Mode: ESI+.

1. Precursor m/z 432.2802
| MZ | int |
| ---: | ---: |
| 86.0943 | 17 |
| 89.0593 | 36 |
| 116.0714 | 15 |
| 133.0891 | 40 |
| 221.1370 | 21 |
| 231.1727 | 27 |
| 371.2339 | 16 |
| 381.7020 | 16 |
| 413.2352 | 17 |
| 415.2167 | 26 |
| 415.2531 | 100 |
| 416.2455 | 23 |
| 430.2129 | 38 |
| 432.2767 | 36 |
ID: The ion is C18H42NO10+. A better scan would help confirm this. Much of the strong signal is not assigned to this ion. Eluted at 2.4 min.

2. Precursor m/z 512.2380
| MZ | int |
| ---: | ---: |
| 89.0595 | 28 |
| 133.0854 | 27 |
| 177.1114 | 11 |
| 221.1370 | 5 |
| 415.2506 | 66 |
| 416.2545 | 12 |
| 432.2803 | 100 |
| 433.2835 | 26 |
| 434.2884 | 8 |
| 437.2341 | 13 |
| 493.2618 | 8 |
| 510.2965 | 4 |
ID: Likely formula C18H38O13S ([M+NH4]+, ion C18H42NO13S+). Eluted at 2.4 min.

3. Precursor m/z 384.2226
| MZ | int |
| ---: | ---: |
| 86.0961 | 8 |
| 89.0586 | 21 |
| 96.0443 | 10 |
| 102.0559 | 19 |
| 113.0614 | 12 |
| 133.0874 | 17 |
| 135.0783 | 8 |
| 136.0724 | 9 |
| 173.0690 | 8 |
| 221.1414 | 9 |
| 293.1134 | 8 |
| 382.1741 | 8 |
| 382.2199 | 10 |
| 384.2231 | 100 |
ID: Best ion formula, uncertain: C16H34NO9+. This spectrum alone may not be enough to confirm it. Eluted at 2.4 min.

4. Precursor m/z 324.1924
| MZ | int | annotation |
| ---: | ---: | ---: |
| 84.0804 | 10 | C5H10N+ |
| 89.0574 | 14 |  |
| 132.0745 | 15 |  |
| 133.0839 | 11 |  |
| 134.0468 | 10 | C7H6N2O+• |
| 136.0908 | 10 |  |
| 138.0912 | 10 | C8H12NO+ |
| 163.0844 | 50 |  |
| 180.1131 | 10 | C9H14N3O+ |
| 181.0954 | 100 | C9H13N2O2+ |
| 182.0485 | 11 |  |
| 182.0932 | 18 | C10H14O3+• |
| 322.1258 | 12 |  |
| 324.1914 | 23 | C16H26N3O4+ (precursor) |
ID: Best ion formula, uncertain: C16H26N3O4+. Estimated probability 0.58. Eluted at 2.5 min.

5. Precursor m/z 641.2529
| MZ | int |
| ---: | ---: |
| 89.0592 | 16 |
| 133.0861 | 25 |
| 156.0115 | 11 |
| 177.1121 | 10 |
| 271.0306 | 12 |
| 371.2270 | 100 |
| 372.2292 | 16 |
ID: By mass alone: 89.0592 C4H9O2+. Possible markers: 89.0592 (polyethylene glycol unit). Eluted at 2.5 min.

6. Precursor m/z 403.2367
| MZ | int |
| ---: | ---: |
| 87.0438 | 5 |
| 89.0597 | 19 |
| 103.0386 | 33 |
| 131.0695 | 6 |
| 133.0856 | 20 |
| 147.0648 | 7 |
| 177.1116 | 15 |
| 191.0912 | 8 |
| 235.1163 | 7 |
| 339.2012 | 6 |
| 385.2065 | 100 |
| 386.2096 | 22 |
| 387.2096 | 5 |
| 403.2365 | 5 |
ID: Reads as magnesium adduct ion (MgC14H36N4O6Na+). Estimated probability 0.73. Eluted at 2.5 min.

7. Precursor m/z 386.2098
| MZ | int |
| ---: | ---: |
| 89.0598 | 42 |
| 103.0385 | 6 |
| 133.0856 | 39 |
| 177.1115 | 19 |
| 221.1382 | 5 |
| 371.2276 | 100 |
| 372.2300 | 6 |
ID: Reads as magnesium adduct ion (MgC13H34N2O9+). A better scan would help confirm this. Estimated probability 0.65. Eluted at 2.5 min.

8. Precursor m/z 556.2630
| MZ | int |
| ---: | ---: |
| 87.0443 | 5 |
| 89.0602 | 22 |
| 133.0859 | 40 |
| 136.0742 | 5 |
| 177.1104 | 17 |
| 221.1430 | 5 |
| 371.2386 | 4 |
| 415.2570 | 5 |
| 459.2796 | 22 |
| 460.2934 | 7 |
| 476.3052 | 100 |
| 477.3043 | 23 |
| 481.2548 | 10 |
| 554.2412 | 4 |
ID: Best ion formula, uncertain: C20H46NO14S+. This spectrum alone may not be enough to confirm it. Eluted at 2.5 min.

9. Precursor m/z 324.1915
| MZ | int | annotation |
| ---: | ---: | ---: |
| 81.0704 | 4 | C6H9+ |
| 135.0919 | 10 | C8H11N2+ |
| 163.0859 | 25 | C9H11N2O+ |
| 181.0972 | 100 | C9H13N2O2+ |
| 182.1028 | 9 |  |
| 289.1497 | 6 |  |
| 307.1669 | 4 |  |
| 322.1782 | 6 |  |
| 324.1891 | 24 | C16H26N3O4+ (precursor) |
ID: Likely formula C16H25N3O4 ([M+H]+, ion C16H26N3O4+). A better scan would help confirm this. Estimated probability 0.74. Eluted at 2.5 min.

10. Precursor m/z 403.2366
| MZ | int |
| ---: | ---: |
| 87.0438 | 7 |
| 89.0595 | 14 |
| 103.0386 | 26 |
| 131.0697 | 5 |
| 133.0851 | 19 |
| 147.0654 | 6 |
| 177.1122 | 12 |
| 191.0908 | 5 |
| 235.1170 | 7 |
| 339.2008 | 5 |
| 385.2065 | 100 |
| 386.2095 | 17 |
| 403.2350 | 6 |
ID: Reads as magnesium adduct ion (MgC14H36N4O6Na+). Estimated probability 0.73. Eluted at 2.5 min.

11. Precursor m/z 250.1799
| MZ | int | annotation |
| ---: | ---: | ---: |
| 86.0937 | 4 |  |
| 107.0479 | 5 | C7H7O+ |
| 133.0657 | 11 |  |
| 159.0779 | 8 |  |
| 201.1285 | 19 |  |
| 232.1694 | 74 | C15H22NO+ (H2O lost) |
| 233.1756 | 13 |  |
| 250.1794 | 100 | C15H24NO2+ (precursor) |
ID: Best ion formula, uncertain: C15H24NO2+. Another ion of the same compound would help confirm this. Estimated probability 0.86. Eluted at 2.5 min.

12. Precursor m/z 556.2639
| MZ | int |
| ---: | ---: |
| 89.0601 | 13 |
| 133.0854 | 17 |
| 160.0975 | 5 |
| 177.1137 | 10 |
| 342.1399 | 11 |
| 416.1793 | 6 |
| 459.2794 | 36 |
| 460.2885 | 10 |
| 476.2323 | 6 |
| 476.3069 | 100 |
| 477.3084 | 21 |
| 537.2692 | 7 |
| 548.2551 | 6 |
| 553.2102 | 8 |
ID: Best ion formula, uncertain: C20H46NO14S+. This spectrum alone may not be enough to confirm it. Eluted at 2.5 min.

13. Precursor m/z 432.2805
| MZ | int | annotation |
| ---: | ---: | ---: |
| 89.0597 | 28 | C4H9O2+ |
| 133.0856 | 31 |  |
| 177.1119 | 16 |  |
| 221.1376 | 6 | C10H21O5+ |
| 415.2538 | 100 | C18H39O10+ (NH3 lost) |
| 416.2570 | 17 |  |
| 432.2801 | 39 | C18H42NO10+ (precursor) |
ID: [M+NH4]+ of C18H38O10, probably Nonaethylene glycol, OCCOCCOCCOCCOCCOCCOCCOCCOCCO. Estimated probability 0.87. Eluted at 2.6 min.
Structure candidates for C18H38O10 [M+NH4]+, most likely first: 0.87 Nonaethylene glycol, OCCOCCOCCOCCOCCOCCOCCOCCOCCO; 0.13 other

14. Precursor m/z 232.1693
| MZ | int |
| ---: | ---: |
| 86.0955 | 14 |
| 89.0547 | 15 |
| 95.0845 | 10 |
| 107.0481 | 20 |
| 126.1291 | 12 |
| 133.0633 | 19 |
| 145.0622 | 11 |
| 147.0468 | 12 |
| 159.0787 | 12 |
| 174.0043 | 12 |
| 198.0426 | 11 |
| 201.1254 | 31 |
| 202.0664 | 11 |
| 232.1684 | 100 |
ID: Likely formula C15H21NO ([M+H]+, ion C15H22NO+). Eluted at 2.6 min.

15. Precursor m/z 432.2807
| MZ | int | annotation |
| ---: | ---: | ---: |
| 89.0596 | 31 | C4H9O2+ |
| 133.0856 | 36 |  |
| 177.1116 | 19 |  |
| 221.1377 | 7 | C10H21O5+ |
| 415.2539 | 100 | C18H39O10+ (NH3 lost) |
| 416.2570 | 21 |  |
| 432.2803 | 43 | C18H42NO10+ (precursor) |
ID: [M+NH4]+ of C18H38O10, probably Nonaethylene glycol, OCCOCCOCCOCCOCCOCCOCCOCCOCCO. Estimated probability 0.87. Eluted at 2.6 min.
Structure candidates for C18H38O10 [M+NH4]+, most likely first: 0.87 Nonaethylene glycol, OCCOCCOCCOCCOCCOCCOCCOCCOCCO; 0.13 other

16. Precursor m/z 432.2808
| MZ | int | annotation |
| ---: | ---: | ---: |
| 89.0597 | 31 | C4H9O2+ |
| 133.0856 | 34 |  |
| 177.1117 | 18 |  |
| 221.1378 | 7 | C10H21O5+ |
| 415.2541 | 100 | C18H39O10+ (NH3 lost) |
| 416.2572 | 21 |  |
| 432.2806 | 44 | C18H42NO10+ (precursor) |
ID: [M+NH4]+ of C18H38O10, probably Nonaethylene glycol, OCCOCCOCCOCCOCCOCCOCCOCCOCCO. Estimated probability 0.87. Eluted at 2.6 min.
Structure candidates for C18H38O10 [M+NH4]+, most likely first: 0.87 Nonaethylene glycol, OCCOCCOCCOCCOCCOCCOCCOCCOCCO; 0.13 other

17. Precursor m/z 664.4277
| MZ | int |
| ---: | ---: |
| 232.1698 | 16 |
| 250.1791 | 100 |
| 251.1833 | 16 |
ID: Candidate ion formulas, none certain: C33H62NO12+ (score 0.23, explains 100%). Eluted at 2.6 min.

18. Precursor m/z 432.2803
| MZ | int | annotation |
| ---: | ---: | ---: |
| 89.0597 | 27 | C4H9O2+ |
| 133.0855 | 31 |  |
| 177.1117 | 17 |  |
| 221.1378 | 7 | C10H21O5+ |
| 415.2537 | 100 | C18H39O10+ (NH3 lost) |
| 416.2570 | 22 |  |
| 432.2804 | 42 | C18H42NO10+ (precursor) |
ID: [M+NH4]+ of C18H38O10, probably Nonaethylene glycol, OCCOCCOCCOCCOCCOCCOCCOCCOCCO. Estimated probability 0.87. Eluted at 2.6 min.
Structure candidates for C18H38O10 [M+NH4]+, most likely first: 0.87 Nonaethylene glycol, OCCOCCOCCOCCOCCOCCOCCOCCOCCO; 0.13 other

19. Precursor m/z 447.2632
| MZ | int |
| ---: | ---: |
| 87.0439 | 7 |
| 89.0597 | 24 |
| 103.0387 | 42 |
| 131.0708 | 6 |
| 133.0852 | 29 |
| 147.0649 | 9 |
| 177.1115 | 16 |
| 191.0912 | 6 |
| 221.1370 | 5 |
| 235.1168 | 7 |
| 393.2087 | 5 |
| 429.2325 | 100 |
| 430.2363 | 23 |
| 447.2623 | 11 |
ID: By mass alone: 131.0708 C6H11O3+, 103.0387 C4H7O3+, 89.0597 C4H9O2+, 87.0439 C4H7O2+. Possible markers: 89.0597 (polyethylene glycol unit). Eluted at 2.6 min.

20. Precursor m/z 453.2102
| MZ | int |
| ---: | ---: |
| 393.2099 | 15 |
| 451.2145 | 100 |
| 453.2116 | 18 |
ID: The ion is C18H38KO10+. Another ion of the same compound would help confirm this. Much of the strong signal is not assigned to this ion. Eluted at 2.6 min.

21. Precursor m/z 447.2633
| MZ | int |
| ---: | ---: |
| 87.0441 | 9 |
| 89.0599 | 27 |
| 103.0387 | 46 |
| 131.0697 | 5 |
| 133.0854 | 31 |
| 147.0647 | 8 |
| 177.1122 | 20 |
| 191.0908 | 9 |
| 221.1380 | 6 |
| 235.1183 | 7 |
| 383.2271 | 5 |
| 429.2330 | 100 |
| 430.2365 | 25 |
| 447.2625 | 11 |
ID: By mass alone: 103.0387 C4H7O3+, 89.0599 C4H9O2+, 87.0441 C4H7O2+. Possible markers: 89.0599 (polyethylene glycol unit). Eluted at 2.6 min.

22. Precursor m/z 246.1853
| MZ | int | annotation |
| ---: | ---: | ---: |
| 81.0691 | 12 | C6H9+ |
| 117.0390 | 6 |  |
| 121.0999 | 47 | C9H13+ |
| 122.1072 | 7 |  |
| 133.0654 | 25 | C9H9O+ |
| 149.0919 | 8 |  |
| 163.1106 | 24 | C11H15O+ (C5H9N lost) |
| 181.1197 | 9 |  |
| 191.0892 | 11 |  |
| 191.1040 | 12 |  |
| 201.1252 | 7 |  |
| 209.1138 | 10 |  |
| 227.1279 | 21 |  |
| 246.1852 | 100 | C16H24NO+ (precursor) |
ID: Best ion formula, uncertain: C16H24NO+. Estimated probability 0.86. Eluted at 2.6 min.

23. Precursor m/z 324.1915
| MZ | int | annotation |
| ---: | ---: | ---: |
| 163.0857 | 24 | C9H11N2O+ |
| 181.0968 | 100 | C9H13N2O2+ |
| 182.0976 | 10 |  |
| 324.1929 | 29 | C16H26N3O4+ (precursor) |
ID: Best ion formula, uncertain: C16H26N3O4+. A better scan would help confirm this. Estimated probability 0.62. Eluted at 2.6 min.

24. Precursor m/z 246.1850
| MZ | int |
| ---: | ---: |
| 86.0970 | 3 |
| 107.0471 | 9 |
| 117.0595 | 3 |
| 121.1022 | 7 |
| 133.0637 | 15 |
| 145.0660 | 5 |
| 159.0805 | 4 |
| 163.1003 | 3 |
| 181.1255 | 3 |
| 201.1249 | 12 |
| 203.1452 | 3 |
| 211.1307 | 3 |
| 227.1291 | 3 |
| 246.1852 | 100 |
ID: The ion is C16H24NO+. A better scan would help confirm this. Eluted at 2.7 min.

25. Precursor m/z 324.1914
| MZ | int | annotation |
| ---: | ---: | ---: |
| 163.0867 | 23 | C9H11N2O+ |
| 181.0971 | 100 | C9H13N2O2+ |
| 182.1025 | 9 |  |
| 324.1930 | 16 | C16H26N3O4+ (precursor) |
ID: Best ion formula, uncertain: C16H26N3O4+. A better scan would help confirm this. Estimated probability 0.74. Eluted at 2.7 min.

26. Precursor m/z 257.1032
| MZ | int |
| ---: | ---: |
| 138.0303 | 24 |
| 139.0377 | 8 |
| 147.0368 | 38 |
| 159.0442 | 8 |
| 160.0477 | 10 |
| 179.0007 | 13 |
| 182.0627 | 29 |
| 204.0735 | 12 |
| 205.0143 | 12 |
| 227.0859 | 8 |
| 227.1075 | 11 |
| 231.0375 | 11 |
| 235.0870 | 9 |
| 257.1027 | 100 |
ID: No confident match or formula. Eluted at 2.7 min.

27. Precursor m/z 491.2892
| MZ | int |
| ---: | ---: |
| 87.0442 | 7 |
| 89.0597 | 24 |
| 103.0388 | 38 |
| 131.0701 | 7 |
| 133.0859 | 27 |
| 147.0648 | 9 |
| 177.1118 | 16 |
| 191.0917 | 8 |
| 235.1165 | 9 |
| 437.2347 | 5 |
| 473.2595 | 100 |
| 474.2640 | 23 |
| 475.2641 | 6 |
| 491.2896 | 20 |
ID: Best ion formula, uncertain: C28H44O5P+. This spectrum alone may not be enough to confirm it. Eluted at 2.7 min.

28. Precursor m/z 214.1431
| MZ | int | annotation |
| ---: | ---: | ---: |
| 83.0860 | 35 | C6H11+ |
| 126.0908 | 100 | C7H12NO+ (C4H8O2 lost) |
| 195.1369 | 4 |  |
| 196.0885 | 5 |  |
| 196.1328 | 23 | C11H18NO2+ (H2O lost) |
| 197.1183 | 8 |  |
| 214.1426 | 85 | C11H20NO3+ (precursor) |
ID: Likely formula C11H19NO3 ([M+H]+, ion C11H20NO3+). A better scan would help confirm this. Estimated probability 0.91. Eluted at 2.7 min.

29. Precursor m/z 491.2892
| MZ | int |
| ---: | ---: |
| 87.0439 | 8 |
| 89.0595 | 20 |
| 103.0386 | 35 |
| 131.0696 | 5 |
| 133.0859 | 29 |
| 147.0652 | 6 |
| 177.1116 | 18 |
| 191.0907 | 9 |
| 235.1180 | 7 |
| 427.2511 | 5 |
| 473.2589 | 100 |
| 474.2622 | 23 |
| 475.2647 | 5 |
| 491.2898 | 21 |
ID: Best ion formula, uncertain: C28H44O5P+. This spectrum alone may not be enough to confirm it. Eluted at 2.7 min.

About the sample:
Sample origin: Homo sapiens
Acquired on: maXis
Study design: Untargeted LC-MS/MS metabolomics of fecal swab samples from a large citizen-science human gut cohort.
Clinical group: healthy
Extract: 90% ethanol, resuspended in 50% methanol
Material: feces
Title: AmericanGut3K dataset
Keywords: Fecal
Accession: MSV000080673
